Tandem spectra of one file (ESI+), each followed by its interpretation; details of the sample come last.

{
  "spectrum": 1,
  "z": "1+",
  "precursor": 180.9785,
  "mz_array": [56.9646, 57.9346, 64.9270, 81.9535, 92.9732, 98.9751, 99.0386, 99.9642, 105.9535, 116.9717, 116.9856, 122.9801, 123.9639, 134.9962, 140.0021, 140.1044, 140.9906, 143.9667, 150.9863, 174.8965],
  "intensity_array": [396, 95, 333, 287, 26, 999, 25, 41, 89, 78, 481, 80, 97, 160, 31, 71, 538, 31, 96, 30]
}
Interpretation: Reads as inorganic or metal-containing ion. (p = 0.80) The spectrum may be mixed. Eluted at 11.2 min. Collision energy 35.

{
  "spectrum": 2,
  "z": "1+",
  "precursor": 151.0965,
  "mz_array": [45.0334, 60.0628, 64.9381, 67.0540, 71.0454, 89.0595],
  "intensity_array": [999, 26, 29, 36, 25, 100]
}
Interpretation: [M+H]+ of C6H14O4; best candidate, uncertain: Triethylene glycol, OCCOCCOCCO. (p = 0.56). Eluted at 11.2 min. Collision energy 35.
Chance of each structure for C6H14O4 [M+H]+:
- Triethylene glycol, OCCOCCOCCO 56%
- none of these 44%
Peak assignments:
- 45.0334 C2H5O+ (loss of C4H10O3)
- 89.0595 C4H9O2+ (loss of C2H6O2)

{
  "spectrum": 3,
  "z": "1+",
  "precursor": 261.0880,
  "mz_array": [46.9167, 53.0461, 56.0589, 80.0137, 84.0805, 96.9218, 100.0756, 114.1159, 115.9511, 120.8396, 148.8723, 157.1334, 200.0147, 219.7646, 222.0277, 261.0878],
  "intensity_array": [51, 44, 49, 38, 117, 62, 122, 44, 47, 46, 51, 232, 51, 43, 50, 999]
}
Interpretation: The ion is C8H18N2NaO4S+. This scan alone may not settle the call. Eluted at 11.2 min. Collision energy 35.

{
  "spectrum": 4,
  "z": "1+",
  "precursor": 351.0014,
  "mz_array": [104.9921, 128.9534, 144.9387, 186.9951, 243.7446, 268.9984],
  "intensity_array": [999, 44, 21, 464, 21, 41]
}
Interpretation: Reads as salt cluster ion (C8H12O8Na5+). (p = 0.97). Eluted at 11.2 min. Collision energy 35.

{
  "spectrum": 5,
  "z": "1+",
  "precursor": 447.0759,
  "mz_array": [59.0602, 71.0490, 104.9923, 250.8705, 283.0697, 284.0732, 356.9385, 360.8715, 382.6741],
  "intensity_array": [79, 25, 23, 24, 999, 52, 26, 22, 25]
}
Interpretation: Fragments with one fitting formula: 59.0602 C2H7N2+. Eluted at 11.2 min. Collision energy 35.

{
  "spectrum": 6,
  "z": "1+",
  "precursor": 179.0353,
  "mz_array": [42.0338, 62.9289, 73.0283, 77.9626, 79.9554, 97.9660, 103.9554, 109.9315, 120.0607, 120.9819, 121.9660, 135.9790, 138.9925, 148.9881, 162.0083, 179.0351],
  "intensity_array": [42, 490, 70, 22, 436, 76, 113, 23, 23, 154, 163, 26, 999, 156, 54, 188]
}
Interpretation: Reads as inorganic or metal-containing ion. This scan alone may not settle the call. (p = 0.78). Eluted at 11.2 min. Collision energy 35.

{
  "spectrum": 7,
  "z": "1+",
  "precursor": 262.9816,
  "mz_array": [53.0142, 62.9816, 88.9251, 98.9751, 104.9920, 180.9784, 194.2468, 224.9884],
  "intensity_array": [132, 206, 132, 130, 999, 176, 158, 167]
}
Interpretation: Reads as inorganic or metal-containing ion. This scan alone may not settle the call. (p = 0.78). Eluted at 11.2 min. Collision energy 35.

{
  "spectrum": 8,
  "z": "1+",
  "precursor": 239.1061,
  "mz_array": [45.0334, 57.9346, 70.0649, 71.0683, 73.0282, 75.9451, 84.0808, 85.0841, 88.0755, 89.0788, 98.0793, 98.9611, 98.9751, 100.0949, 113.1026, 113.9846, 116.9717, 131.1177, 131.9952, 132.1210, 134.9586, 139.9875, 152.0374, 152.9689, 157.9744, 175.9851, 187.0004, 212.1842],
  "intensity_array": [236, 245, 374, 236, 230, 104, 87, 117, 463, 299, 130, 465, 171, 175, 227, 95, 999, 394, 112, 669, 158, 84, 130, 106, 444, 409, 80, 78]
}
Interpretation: Best ion formula, uncertain: C8H19N2O4S+. Some main peaks are unassigned, so the spectrum may be mixed. Eluted at 11.2 min. Collision energy 35.

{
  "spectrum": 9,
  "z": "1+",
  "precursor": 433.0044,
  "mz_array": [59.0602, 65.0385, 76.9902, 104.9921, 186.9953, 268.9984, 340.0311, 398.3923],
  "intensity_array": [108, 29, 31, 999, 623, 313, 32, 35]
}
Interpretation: Reads as salt cluster ion (C10H15O10Na6+). (p = 0.87). Eluted at 11.2 min. Collision energy 35.

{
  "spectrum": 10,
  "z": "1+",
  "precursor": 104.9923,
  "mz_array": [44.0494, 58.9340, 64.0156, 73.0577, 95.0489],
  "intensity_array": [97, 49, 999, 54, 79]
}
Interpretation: Unknown. Eluted at 11.2 min. Collision energy 35.

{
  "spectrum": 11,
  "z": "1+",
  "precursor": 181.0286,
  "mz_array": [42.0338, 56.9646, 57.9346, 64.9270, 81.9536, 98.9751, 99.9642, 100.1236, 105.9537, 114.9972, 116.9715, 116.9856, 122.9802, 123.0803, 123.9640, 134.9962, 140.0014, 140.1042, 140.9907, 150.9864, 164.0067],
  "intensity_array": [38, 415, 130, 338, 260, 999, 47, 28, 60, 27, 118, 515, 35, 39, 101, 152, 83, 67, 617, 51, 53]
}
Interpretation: Reads as inorganic or metal-containing ion. (p = 0.80) The spectrum may be mixed. Eluted at 11.3 min. Collision energy 35.

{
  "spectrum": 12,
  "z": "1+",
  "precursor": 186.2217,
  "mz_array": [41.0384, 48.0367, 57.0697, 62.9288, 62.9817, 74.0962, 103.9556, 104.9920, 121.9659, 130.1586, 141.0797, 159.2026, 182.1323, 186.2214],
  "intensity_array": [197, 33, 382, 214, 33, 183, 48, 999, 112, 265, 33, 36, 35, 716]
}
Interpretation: The ion is C12H28N+. Eluted at 11.3 min. Collision energy 35.

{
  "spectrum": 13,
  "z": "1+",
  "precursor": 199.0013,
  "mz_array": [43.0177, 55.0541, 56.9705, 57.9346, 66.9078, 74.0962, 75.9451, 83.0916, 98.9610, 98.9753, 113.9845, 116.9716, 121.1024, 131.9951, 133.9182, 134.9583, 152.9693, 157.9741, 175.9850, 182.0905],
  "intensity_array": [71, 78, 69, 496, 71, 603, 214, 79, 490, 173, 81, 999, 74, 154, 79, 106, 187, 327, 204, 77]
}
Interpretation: Reads as inorganic or metal-containing ion. (p = 0.80). Eluted at 11.3 min. Collision energy 35.

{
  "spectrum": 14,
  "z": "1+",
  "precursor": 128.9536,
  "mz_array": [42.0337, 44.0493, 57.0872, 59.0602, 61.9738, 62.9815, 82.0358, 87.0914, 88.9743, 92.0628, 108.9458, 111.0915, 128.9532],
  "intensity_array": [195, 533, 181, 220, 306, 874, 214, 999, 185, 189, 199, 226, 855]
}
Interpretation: Not annotated. Eluted at 11.3 min. Collision energy 35.

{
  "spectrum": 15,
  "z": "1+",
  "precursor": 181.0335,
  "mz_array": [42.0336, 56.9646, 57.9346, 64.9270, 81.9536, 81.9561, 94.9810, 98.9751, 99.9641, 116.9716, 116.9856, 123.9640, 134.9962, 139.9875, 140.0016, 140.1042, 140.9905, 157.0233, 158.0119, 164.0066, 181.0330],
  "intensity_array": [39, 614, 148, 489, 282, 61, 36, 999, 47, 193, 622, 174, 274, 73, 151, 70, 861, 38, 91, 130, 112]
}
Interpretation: Reads as inorganic or metal-containing ion. (p = 0.80) The spectrum may be mixed. Eluted at 11.3 min. Collision energy 35.

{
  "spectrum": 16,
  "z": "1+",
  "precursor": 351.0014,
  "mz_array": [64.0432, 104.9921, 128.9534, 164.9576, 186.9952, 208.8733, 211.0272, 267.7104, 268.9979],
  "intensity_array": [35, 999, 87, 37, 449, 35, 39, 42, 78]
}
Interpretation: Reads as salt cluster ion (C8H12O8Na5+). (p = 0.97). Eluted at 11.3 min. Collision energy 35.

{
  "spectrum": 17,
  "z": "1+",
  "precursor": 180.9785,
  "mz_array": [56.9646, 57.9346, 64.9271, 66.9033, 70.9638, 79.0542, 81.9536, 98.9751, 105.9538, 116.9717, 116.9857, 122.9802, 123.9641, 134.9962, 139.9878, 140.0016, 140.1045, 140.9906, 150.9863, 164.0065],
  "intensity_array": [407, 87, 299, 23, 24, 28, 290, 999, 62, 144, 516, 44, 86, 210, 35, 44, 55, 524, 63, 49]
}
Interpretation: Reads as inorganic or metal-containing ion. (p = 0.80) The spectrum may be mixed. Eluted at 11.3 min. Collision energy 35.

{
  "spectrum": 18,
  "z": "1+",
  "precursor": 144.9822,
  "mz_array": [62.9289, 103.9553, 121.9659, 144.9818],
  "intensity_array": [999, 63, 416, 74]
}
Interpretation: Reads as inorganic or metal-containing ion. (p = 0.80). Eluted at 11.3 min. Collision energy 35.

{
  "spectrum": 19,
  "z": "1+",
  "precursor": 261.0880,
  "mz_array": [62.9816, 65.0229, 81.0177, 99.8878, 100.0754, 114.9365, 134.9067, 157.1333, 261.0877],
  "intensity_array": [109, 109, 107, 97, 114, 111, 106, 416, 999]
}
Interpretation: Best structure, with high confidence: 4-(2-Hydroxyethyl)-1-piperazineethanesulfonic acid, O=S(=O)(O)CCN1CCN(CCO)CC1 (C8H18N2O4S, [M+Na]+). This scan alone may not settle the call. (p = 0.91). Eluted at 11.3 min. Collision energy 35.
Chance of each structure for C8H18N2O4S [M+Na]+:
- 4-(2-Hydroxyethyl)-1-piperazineethanesulfonic acid, O=S(=O)(O)CCN1CCN(CCO)CC1 91%
- none of these 9%
Peak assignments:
- 65.0229 CH5O3+ (loss of C7H13N2NaOS)
- 81.0177 CH5O4+ (loss of C7H13N2NaS)
- 100.0754 C5H10NO+ (loss of C3H8NNaO3S)
- 157.1333 C8H17N2O+ (loss of HNaO3S)
- 261.0877 C8H18N2NaO4S+ precursor

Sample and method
Source: Homo sapiens
Mass spectrometer: Thermo Orbitrap Fusion Lumos Tribrid
Sample metadata: health: leukemia, short-term responder to CD19 CAR T therapy; treatment: untreated control; method: HILIC positive mode; material: CAR-T cells; outcome: Short term responders
Title: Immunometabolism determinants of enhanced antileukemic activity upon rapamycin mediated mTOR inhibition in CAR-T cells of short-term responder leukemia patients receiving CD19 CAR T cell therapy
